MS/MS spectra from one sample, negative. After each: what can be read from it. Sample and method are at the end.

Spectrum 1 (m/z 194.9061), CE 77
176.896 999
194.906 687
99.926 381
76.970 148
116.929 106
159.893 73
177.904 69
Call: Reads as inorganic or metal-containing ion. Estimated probability 0.80. Observed at 13.7 min.

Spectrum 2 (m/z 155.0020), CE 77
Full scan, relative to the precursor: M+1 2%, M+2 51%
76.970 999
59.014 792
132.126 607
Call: Best ion formula, uncertain: C3H7O5S-. Estimated probability 0.89. Observed at 13.7 min.
Annotated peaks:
- 59.014: C2H3O2- loss of CH4O3S
- 76.970: CHO2S- loss of C2H6O3

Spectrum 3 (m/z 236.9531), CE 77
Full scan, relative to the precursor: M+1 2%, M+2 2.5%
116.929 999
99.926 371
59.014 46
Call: Reads as inorganic or metal-containing ion. This scan alone may not settle the call. Estimated probability 0.78. Observed at 13.7 min.

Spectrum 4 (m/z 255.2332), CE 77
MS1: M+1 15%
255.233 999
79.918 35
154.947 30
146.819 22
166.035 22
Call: The ion is C16H31O2-. Observed at 13.7 min.

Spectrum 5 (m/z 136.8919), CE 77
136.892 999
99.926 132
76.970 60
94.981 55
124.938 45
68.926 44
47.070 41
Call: Reads as inorganic or metal-containing ion. This scan alone may not settle the call. Estimated probability 0.78. Observed at 13.7 min.

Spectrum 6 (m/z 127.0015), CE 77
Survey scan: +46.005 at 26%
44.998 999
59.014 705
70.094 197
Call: Reads as salt cluster ion (C3H4O4Na-). This scan alone may not settle the call. Estimated probability 0.95. Observed at 13.7 min.

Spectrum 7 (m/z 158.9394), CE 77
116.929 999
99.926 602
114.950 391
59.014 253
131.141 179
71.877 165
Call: Reads as inorganic or metal-containing ion. Estimated probability 0.80. Observed at 13.7 min.

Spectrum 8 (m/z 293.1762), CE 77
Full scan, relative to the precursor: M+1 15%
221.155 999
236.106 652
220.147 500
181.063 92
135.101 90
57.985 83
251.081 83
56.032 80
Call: Formula candidates: C17H25O4- 0.81. Observed at 13.7 min.

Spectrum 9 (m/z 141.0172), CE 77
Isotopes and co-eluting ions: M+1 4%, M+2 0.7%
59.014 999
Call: Best ion formula, uncertain: C4H6NaO4-. This ion alone may not settle the call. Estimated probability 0.87. Observed at 13.7 min.
Annotated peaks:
- 59.014: C2H3O2- loss of C2H3NaO2

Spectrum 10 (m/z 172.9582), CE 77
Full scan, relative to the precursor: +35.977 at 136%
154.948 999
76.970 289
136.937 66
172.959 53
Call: Best ion formula, uncertain: C2H5O5S2-. This scan alone may not settle the call. Estimated probability 0.89. Observed at 13.7 min.
Annotated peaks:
- 76.970: CHO2S- loss of CH4O3S
- 136.937: C2HO3S2- loss of 2 H2O
- 154.948: C2H3O4S2- loss of H2O
- 172.959: precursor

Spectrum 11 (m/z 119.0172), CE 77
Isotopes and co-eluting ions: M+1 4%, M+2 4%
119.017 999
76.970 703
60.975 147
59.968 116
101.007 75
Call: Best ion formula, uncertain: C4H7O2S-. Likely class: Sulfonyls. Estimated probability 0.51. Observed at 13.7 min.
Annotated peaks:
- 60.975: CHOS- loss of C3H6O
- 76.970: CHO2S- loss of C3H6
- 101.007: C4H5OS- loss of H2O
- 119.017: precursor

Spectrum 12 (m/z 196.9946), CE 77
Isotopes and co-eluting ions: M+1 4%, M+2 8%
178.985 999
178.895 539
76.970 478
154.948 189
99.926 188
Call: Reads as inorganic or metal-containing ion. Estimated probability 0.80. Observed at 13.8 min.

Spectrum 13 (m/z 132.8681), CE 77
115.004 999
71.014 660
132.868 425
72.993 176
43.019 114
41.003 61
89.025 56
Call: Unassigned. The spectrum may be mixed. Observed at 13.8 min.

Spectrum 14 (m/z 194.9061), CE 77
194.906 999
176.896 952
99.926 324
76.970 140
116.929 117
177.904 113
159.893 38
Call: Reads as inorganic or metal-containing ion. Estimated probability 0.80. Observed at 13.8 min.

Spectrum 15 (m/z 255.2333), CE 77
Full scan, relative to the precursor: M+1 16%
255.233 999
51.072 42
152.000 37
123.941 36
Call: The ion is C16H31O2-. Observed at 13.8 min.

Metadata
Organism: Escherichia coli
MS platform: Thermo Orbitrap Exploris 240
Preparation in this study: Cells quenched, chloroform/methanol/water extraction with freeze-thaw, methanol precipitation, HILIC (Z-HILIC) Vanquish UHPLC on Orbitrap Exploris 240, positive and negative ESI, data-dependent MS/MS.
Material: bacterial cell pellet
Time: 4 h
Strain: clinical isolate
Dose: 4x MIC
Dataset: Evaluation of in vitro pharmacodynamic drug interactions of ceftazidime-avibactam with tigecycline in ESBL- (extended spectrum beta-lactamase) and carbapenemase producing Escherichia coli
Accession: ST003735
